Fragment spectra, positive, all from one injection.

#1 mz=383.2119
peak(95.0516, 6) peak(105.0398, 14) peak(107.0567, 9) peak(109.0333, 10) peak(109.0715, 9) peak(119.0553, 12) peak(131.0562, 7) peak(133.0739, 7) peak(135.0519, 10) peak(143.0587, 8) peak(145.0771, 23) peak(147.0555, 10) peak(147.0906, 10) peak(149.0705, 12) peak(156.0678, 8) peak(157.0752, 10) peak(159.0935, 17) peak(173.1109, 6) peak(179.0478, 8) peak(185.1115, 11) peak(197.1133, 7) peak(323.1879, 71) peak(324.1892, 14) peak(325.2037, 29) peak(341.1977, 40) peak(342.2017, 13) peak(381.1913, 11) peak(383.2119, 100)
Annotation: By mass alone: 149.0705 C8H9N2O+. Formula: undetermined. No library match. Retention time: 5.0 min.

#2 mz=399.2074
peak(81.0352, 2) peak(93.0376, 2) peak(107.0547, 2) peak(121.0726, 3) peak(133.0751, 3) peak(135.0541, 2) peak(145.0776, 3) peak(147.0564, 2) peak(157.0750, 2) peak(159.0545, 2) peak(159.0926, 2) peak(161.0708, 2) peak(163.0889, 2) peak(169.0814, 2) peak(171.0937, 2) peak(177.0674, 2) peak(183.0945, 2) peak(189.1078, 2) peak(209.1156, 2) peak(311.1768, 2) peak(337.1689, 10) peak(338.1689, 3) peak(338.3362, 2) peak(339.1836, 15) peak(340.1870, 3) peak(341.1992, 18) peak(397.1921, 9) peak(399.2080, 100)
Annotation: Formula: undetermined. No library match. Retention time: 5.0 min.

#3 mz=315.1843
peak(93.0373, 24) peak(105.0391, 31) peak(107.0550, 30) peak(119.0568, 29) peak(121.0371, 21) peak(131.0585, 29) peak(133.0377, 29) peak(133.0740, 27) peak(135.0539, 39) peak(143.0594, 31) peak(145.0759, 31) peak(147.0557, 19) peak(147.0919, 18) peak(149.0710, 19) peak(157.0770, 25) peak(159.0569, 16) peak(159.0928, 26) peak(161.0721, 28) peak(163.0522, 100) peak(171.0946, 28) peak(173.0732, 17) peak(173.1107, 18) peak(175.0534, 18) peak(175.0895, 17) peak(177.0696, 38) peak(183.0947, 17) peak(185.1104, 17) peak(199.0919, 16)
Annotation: By mass alone: 147.0919 C9H11N2+. Formula: undetermined. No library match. Retention time: 5.1 min.

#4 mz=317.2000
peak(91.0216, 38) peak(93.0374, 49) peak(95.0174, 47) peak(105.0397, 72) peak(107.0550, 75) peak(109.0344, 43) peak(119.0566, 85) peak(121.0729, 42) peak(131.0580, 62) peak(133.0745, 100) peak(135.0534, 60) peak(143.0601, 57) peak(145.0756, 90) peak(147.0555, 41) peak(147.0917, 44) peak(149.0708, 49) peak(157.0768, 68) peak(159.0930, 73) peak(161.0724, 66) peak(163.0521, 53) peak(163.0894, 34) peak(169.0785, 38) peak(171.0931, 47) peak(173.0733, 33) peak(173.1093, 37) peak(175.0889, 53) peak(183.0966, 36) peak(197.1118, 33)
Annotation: By mass alone: 147.0917 C9H11N2+, 143.0601 C9H7N2+. Formula: undetermined. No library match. Retention time: 5.1 min.

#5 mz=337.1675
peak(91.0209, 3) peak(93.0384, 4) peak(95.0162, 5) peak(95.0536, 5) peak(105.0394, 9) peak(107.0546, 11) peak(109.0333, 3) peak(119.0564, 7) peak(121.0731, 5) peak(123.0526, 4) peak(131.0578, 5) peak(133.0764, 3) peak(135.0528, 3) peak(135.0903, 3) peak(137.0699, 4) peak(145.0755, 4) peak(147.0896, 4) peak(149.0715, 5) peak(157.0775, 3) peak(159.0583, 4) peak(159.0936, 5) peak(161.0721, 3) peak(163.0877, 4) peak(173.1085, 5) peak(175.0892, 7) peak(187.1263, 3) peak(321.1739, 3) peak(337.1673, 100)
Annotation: By mass alone: 133.0764 C8H9N2+. Formula: undetermined. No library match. Retention time: 5.1 min.

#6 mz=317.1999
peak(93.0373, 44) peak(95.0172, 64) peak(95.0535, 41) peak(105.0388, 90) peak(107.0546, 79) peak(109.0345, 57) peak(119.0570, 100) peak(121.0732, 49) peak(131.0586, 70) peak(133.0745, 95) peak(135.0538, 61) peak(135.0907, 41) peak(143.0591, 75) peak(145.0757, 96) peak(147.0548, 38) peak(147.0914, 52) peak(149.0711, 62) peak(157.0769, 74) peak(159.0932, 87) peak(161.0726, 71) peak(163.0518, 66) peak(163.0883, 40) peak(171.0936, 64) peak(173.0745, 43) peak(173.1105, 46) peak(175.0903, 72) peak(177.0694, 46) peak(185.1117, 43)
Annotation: By mass alone: 147.0914 C9H11N2+. Formula: undetermined. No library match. Retention time: 5.1 min.

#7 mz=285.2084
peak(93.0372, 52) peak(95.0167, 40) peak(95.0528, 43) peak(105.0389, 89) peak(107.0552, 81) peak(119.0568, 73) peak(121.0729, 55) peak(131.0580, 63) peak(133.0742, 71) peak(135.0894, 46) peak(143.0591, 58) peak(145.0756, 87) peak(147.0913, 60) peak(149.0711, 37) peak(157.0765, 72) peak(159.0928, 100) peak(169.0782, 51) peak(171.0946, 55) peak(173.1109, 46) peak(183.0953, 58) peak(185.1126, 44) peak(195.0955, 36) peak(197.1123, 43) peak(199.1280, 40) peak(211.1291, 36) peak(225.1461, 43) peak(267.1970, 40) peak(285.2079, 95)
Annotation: Mass differences fit H2O to 267.1970. By mass alone: 147.0913 C9H11N2+. Formula: undetermined. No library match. Retention time: 5.0 min.

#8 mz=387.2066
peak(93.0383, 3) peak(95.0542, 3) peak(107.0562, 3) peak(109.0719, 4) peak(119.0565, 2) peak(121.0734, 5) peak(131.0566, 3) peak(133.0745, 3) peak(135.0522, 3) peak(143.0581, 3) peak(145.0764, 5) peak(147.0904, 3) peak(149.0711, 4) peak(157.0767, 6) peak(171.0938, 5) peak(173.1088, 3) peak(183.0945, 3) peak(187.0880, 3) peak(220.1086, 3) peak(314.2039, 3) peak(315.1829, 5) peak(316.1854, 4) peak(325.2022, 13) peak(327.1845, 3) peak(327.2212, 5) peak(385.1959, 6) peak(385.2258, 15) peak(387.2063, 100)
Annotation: Mass differences fit C2H4O2 to 327.1845. Formula: undetermined. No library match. Retention time: 5.1 min.

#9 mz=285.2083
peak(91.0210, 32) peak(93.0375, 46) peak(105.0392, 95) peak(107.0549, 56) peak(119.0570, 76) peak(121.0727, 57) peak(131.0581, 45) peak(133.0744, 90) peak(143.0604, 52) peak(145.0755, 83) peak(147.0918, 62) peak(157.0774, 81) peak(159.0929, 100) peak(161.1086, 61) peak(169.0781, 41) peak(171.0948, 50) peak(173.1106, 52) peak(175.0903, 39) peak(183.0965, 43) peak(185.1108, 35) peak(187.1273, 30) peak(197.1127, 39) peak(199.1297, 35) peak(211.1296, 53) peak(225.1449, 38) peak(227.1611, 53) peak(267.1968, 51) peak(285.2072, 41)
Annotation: Mass differences fit H2O to 267.1968. By mass alone: 147.0918 C9H11N2+, 143.0604 C9H7N2+. Formula: undetermined. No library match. Retention time: 5.1 min.

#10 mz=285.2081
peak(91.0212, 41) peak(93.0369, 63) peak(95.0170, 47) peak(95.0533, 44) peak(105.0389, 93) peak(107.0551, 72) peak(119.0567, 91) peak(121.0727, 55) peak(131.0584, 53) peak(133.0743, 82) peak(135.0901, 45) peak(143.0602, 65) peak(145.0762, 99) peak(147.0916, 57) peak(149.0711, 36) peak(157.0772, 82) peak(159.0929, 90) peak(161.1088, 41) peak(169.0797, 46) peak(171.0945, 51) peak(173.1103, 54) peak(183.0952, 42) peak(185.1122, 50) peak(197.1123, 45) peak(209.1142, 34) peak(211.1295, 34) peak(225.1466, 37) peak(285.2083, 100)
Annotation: By mass alone: 147.0916 C9H11N2+, 143.0602 C9H7N2+. Formula: undetermined. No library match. Retention time: 5.0 min.

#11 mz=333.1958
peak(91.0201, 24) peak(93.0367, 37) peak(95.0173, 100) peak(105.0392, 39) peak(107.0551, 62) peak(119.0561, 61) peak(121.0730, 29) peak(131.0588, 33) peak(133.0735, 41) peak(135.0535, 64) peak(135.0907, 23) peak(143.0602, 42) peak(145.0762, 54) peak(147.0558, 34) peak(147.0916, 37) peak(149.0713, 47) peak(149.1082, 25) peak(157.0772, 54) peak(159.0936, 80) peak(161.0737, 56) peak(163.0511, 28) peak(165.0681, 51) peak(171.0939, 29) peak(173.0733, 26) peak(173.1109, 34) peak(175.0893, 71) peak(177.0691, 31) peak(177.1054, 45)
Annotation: By mass alone: 147.0916 C9H11N2+, 143.0602 C9H7N2+. Formula: undetermined. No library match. Retention time: 5.0 min.

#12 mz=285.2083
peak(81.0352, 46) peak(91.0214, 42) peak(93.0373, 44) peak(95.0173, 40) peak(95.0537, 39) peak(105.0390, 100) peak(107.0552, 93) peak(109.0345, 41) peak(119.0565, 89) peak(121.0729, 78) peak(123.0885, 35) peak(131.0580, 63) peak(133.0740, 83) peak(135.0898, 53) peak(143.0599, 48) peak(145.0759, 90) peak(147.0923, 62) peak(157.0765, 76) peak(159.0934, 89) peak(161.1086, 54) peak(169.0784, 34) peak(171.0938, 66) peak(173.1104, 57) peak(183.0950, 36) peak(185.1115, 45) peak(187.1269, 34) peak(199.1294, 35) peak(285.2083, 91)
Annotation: By mass alone: 143.0599 C9H7N2+. Formula: undetermined. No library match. Retention time: 5.0 min.

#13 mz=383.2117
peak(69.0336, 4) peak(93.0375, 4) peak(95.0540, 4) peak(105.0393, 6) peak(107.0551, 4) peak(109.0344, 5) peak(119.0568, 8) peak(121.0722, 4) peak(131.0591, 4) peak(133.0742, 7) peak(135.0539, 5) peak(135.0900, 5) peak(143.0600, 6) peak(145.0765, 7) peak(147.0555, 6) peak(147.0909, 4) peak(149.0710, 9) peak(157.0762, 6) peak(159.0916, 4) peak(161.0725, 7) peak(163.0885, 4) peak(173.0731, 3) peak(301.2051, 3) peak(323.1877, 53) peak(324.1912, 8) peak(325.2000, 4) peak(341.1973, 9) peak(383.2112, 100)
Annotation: By mass alone: 143.0600 C9H7N2+, 69.0336 C4H5O+. Formula: undetermined. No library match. Retention time: 5.0 min.

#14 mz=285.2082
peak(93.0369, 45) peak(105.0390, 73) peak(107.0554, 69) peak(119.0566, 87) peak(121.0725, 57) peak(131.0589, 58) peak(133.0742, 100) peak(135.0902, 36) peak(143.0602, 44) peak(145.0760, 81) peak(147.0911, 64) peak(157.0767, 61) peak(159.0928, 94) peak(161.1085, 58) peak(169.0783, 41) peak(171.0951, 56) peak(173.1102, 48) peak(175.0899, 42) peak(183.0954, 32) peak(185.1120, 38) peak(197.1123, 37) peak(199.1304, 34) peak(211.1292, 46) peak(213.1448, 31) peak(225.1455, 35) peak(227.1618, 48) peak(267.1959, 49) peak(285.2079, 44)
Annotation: By mass alone: 143.0602 C9H7N2+. Formula: undetermined. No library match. Retention time: 5.1 min.

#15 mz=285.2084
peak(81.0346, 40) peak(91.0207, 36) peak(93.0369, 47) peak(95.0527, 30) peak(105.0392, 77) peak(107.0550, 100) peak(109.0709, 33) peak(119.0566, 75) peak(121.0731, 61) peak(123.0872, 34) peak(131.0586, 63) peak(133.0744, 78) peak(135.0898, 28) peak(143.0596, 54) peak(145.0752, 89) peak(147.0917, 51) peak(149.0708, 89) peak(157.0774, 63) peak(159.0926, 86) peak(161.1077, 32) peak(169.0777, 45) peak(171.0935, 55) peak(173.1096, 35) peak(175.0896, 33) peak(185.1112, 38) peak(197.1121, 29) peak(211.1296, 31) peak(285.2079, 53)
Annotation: By mass alone: 161.1077 C10H13N2+, 147.0917 C9H11N2+. Formula: undetermined. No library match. Retention time: 4.9 min.

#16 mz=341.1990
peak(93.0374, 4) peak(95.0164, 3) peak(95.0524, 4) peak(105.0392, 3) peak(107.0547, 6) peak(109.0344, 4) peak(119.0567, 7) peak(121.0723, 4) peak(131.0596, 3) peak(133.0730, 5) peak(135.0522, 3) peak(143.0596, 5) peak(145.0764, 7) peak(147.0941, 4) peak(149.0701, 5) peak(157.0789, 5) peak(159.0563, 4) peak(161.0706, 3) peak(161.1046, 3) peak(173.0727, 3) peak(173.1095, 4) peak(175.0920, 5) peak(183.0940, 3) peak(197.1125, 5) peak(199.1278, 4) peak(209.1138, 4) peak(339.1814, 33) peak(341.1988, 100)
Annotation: Formula: undetermined. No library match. Retention time: 4.9 min.

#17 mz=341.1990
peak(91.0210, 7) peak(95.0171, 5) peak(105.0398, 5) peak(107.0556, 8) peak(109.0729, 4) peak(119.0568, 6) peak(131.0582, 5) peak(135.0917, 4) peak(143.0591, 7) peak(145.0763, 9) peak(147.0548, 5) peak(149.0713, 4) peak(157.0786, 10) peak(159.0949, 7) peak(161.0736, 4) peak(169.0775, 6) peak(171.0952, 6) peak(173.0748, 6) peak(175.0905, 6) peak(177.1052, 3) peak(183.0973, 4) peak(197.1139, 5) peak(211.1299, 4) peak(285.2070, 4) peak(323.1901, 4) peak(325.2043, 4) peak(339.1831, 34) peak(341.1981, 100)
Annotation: By mass alone: 135.0917 C8H11N2+. Candidate ion formulas, none certain: C17H30N2O3P+ (30% of fragment height). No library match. Retention time: 5.1 min.

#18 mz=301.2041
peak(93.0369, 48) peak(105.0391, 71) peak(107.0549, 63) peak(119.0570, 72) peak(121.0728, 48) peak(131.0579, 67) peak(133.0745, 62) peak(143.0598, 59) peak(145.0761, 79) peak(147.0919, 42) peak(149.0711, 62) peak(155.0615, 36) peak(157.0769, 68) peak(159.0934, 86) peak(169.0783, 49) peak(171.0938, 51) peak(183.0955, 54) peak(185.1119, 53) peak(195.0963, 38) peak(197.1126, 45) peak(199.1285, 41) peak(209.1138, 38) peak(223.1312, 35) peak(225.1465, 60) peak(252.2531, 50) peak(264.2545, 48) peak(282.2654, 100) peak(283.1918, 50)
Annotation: By mass alone: 147.0919 C9H11N2+. Formula: undetermined. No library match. Retention time: 5.0 min.

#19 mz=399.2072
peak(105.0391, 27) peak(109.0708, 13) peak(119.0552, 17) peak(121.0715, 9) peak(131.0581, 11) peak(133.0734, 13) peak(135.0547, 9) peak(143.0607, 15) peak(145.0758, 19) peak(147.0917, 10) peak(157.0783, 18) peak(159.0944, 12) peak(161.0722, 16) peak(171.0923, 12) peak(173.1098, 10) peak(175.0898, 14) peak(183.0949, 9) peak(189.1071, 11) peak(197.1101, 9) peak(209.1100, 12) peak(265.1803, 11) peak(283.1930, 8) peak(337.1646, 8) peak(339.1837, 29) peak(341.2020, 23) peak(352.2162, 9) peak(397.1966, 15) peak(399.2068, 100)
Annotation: By mass alone: 147.0917 C9H11N2+, 143.0607 C9H7N2+. Formula: undetermined. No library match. Retention time: 5.0 min.

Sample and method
Species: Lobophytum sp.
Instrument: maXis
Material: soft coral extract
Project: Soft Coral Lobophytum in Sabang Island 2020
Tags: Soft Coral, Diterpene, Cembranoids
Repository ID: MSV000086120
